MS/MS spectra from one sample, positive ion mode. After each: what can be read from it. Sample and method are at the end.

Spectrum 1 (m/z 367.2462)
69.070/14 <C5H9+>,71.086/8 <C5H11+>,72.081/11,74.072/19,81.070/17 <C6H9+>,93.070/10 <C7H9+>,95.086/14 <C7H11+>,97.102/9 <C7H13+>,99.081/10 <C6H11O+>,107.086/10 <C8H11+>,109.101/10 <C8H13+>,121.101/10,135.117/9 <C10H15+>,159.119/8,198.150/10,252.163/8,350.233/19,367.246/100 <C21H35O5+ (precursor)>
Result: Best ion formula, uncertain: C21H35O5+. A better scan would help confirm this. Confidence 0.77. Eluted at 259 s.

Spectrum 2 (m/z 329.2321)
67.055/34 <C5H7+>,69.070/20 <C5H9+>,81.070/62 <C6H9+>,83.086/14 <C6H11+>,93.070/20 <C7H9+>,95.086/70 <C7H11+>,107.086/20 <C8H11+>,109.101/51 <C8H13+>,121.101/32,123.117/28 <C9H15+>,133.101/14 <C10H13+>,135.117/23 <C10H15+>,147.117/14 <C11H15+>,149.133/12 <C11H17+>,161.133/15 <C12H17+>,261.221/31,279.231/100,280.235/26
Result: Composition C18H33O5+; not identified further. Confidence 1.00. Eluted at 266 s.

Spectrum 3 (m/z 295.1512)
67.055/23 <C5H7+>,69.070/18 <C5H9+>,79.054/10 <C6H7+>,81.070/33 <C6H9+>,83.086/10 <C6H11+>,93.070/19 <C7H9+>,95.086/32 <C7H11+>,97.101/10 <C7H13+>,107.086/18 <C8H11+>,109.101/18 <C8H13+>,121.101/18,123.044/19 <C7H7O2+>,125.098/12,133.102/13 <C10H13+>,135.117/17 <C10H15+>,277.184/12,277.220/22,295.151/100 <C14H24NaO5+ (precursor)>
Result: Best ion formula, uncertain: C14H24NaO5+. Confidence 0.52. Eluted at 276 s.

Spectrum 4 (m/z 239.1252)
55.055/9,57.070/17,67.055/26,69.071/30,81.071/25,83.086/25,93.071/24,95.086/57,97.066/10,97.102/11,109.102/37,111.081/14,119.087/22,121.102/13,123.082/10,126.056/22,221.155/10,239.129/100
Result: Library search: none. Formula: undetermined. By mass alone: 111.081 C7H11O+, 109.102 C8H13+, 97.102 C7H13+, 97.066 C6H9O+, 95.086 C7H11+, 83.086 C6H11+, 81.071 C6H9+, 69.071 C5H9+, 67.055 C5H7+, 57.070 C4H9+, 55.055 C4H7+. Eluted at 279 s.

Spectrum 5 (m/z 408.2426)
67.055/69 <C5H7+>,69.070/41 <C5H9+>,81.070/95 <C6H9+>,93.070/58 <C7H9+>,95.085/100 <C7H11+>,107.085/54 <C8H11+>,109.101/90 <C8H13+>,114.091/91,119.086/40 <C9H11+>,121.101/61,131.118/98,133.101/39 <C10H13+>,135.117/56 <C10H15+>,147.117/42 <C11H15+>,159.117/39 <C12H15+>,277.216/60 <C18H29O2+>,357.279/40,359.188/71 <C18H31O5S+>
Result: Best ion formula, uncertain: C19H38NO6S+. Confidence 0.79. Eluted at 285 s.

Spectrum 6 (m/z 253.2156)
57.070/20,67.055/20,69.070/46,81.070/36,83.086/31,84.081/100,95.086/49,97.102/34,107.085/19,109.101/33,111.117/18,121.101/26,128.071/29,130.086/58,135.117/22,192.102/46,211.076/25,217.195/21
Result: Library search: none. Formula: undetermined. Mass differences fit 2 H2O to 217.195. By mass alone: 135.117 C10H15+, 111.117 C8H15+, 109.101 C8H13+, 107.085 C8H11+, 97.102 C7H13+, 95.086 C7H11+, 83.086 C6H11+, 81.070 C6H9+, 69.070 C5H9+, 67.055 C5H7+, 57.070 C4H9+. Eluted at 286 s.

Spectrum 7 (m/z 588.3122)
62.060/26 <C2H8NO+>,86.060/17 <C4H8NO+>,98.984/18 <H4O4P+>,109.029/18 <C6H5O2+>,127.039/8 <C6H7O3+>,142.026/7 <C2H9NO4P+>,152.071/5 <C8H10NO2+>,171.005/8 <C3H8O6P+>,184.037/8 <C4H11NO5P+>,207.005/21 <C6H8O6P+>,225.016/9 <C6H10O7P+>,243.026/14 <C6H12O8P+>,254.247/5 <C16H32NO+>,268.057/16 <C8H15NO7P+>,285.242/16 <C17H33O3+>,286.038/5,286.068/100 <C8H17NO8P+>,287.076/9 <C12H15O8+>
Result: Best ion formula, uncertain: C25H51NO12P+. Confidence 0.71. Eluted at 287 s.

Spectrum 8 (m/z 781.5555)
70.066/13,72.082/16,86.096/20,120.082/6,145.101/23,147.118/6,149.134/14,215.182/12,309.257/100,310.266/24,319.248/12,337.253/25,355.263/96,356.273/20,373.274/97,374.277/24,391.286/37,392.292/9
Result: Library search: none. Formula: undetermined. By mass alone: 147.118 C11H15+, 145.101 C11H13+, 120.082 C8H10N+, 86.096 C5H12N+, 72.082 C4H10N+, 70.066 C4H8N+. Often a marker: 86.096 (leucine or isoleucine immonium); isomers are possible. Eluted at 291 s.

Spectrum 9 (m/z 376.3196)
58.066/28 <C3H8N+>,67.055/6 <C5H7+>,81.070/11 <C6H9+>,91.054/64 <C7H7+>,95.085/12 <C7H11+>,107.086/6 <C8H11+>,109.102/9 <C8H13+>,119.086/6 <C9H11+>,121.101/10,134.029/6,135.117/8 <C10H15+>,147.117/7 <C11H15+>,263.201/8 <C17H27O2+>,275.200/8 <C18H27O2+>,284.262/23,295.226/7,357.276/6,376.320/100 <C24H42NO2+ (precursor)>
Result: C24H42NO2+; most likely C24H42NO2 as [M]+. No structure assigned. Confidence 0.86. Eluted at 296 s.

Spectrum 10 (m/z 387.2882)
67.055/33 <C5H7+>,81.070/66 <C6H9+>,93.070/35 <C7H9+>,95.086/87 <C7H11+>,105.070/33 <C8H9+>,107.086/53 <C8H11+>,109.101/54 <C8H13+>,119.086/50 <C9H11+>,121.101/49,133.103/42,135.117/41 <C10H15+>,145.101/46 <C11H13+>,147.117/66 <C11H15+>,149.096/56 <C10H13O+>,159.117/45 <C12H15+>,161.132/47 <C12H17+>,369.279/100 <C25H37O2+>,387.294/32 <C25H39O3+ (precursor)>
Result: Likely COC(=O)CCC(C)C1CCC2C3C(O)C(O)C4CC(O)CCC4(C)C3CCC12C or a close isomer (C25H42O5, [M+H-2H2O]+). Likely class: Steroids and steroid derivatives. Confidence 0.80. Eluted at 299 s.
Candidates, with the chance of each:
  22% COC(=O)CCC(C)C1CCC2C3C(O)C(O)C4CC(O)CCC4(C)C3CCC12C as [M+H-2H2O]+
  8% COC(=O)CCC(C)C1CCC2C3C(O)CC4(O)CC(O)CCC4(C)C3CCC12C as [M+H-2H2O]+
  4% COC(=O)CCC(C)C1CCC2C3CC(=O)C4CC(O)CCC4(C)C3CCC12C as [M+H-H2O]+
  66% other

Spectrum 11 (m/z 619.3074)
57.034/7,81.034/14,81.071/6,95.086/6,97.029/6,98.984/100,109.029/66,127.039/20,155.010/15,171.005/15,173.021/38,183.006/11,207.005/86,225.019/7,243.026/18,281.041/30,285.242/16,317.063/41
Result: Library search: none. Tentative formulas, best first: C26H52O14P+ 0.13. By mass alone: 97.029 C5H5O2+, 95.086 C7H11+, 81.071 C6H9+, 57.034 C3H5O+. Eluted at 299 s.

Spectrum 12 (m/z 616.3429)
62.060/22 <C2H8NO+>,71.086/8 <C5H11+>,81.034/10 <C5H5O+>,86.060/21 <C4H8NO+>,95.086/10 <C7H11+>,98.984/51 <H4O4P+>,109.029/37 <C6H5O2+>,127.039/14 <C6H7O3+>,142.027/9 <C2H9NO4P+>,171.005/10 <C3H8O6P+>,207.005/38 <C6H8O6P+>,225.016/12 <C6H10O7P+>,243.026/21 <C6H12O8P+>,268.057/14 <C8H15NO7P+>,286.068/100 <C8H17NO8P+>,287.071/9,299.258/15 <C18H35O3+>,313.273/13 <C19H37O3+>
Result: C27H55NO12P+; most likely C27H54NO12P as [M+H]+. No structure assigned. Confidence 0.82. Eluted at 306 s.
Candidates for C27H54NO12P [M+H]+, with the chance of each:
  17% CCCCCCCCCCCCCCCC(=O)OCC(O)COC1OC(COP(=O)(O)OCCN)C(O)C(O)C1O (in silico)
  83% other

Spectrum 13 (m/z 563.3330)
57.034/6 <C3H5O+>,67.055/5 <C5H7+>,69.070/10 <C5H9+>,71.049/18 <C4H7O+>,81.070/11 <C6H9+>,83.086/8 <C6H11+>,95.085/12 <C7H11+>,97.101/6 <C7H13+>,109.101/6 <C8H13+>,121.101/7,145.086/100 <C7H13O3+>,146.089/8,155.010/21 <C3H8O5P+>,207.042/8 <C7H12O5P+>,211.037/6 <C6H12O6P+>,339.289/36 <C21H39O3+>,340.292/8,545.324/13 <C28H50O8P+>
Result: Best ion formula, uncertain: C28H52O9P+. Confidence 0.65. Eluted at 307 s.

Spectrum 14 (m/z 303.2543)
57.070/54 <C4H9+>,58.066/34,67.055/15 <C5H7+>,69.070/25 <C5H9+>,71.086/48 <C5H11+>,81.070/37 <C6H9+>,83.086/16 <C6H11+>,85.101/26 <C6H13+>,91.054/100 <C7H7+>,93.070/21 <C7H9+>,95.086/55 <C7H11+>,97.101/19 <C7H13+>,107.086/15 <C8H11+>,109.101/41 <C8H13+>,123.117/15 <C9H15+>,135.117/21 <C10H15+>,212.237/49,285.243/31 <C17H33O3+>
Result: A weak lead: MG 14:0, C17H34O4, [M+H]+. Confidence 0.69. Eluted at 310 s.

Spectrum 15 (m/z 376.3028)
67.055/51 <C5H7+>,69.070/58 <C5H9+>,81.070/83 <C6H9+>,83.086/53 <C6H11+>,93.070/47 <C7H9+>,95.060/40,95.085/100 <C7H11+>,97.101/46 <C7H13+>,107.086/49 <C8H11+>,109.101/65 <C8H13+>,119.086/45 <C9H11+>,121.101/60,133.101/45 <C10H13+>,135.117/55 <C10H15+>,147.117/52 <C11H15+>,249.184/60,357.284/62,358.281/56
Result: Best ion formula, uncertain: C20H42NO5+. A better scan would help confirm this. Confidence 0.82. Eluted at 311 s.

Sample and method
Organism: Mus musculus
Acquired on: Q-Exactive
Preparation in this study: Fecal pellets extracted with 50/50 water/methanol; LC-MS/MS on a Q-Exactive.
Sample metadata: cage: 6; genotype: LDLR knockout; time: collection 1; dose: 6 weeks; material: feces; latitude and longitude as deposited: 32.84 N, 117.26 W; extract: 50/50 water/methanol; setting: In chamber; medium: high-fat diet; treatment: intermittent hypoxia (IHH)
Study: Mouse Fecal Metabolites
Repository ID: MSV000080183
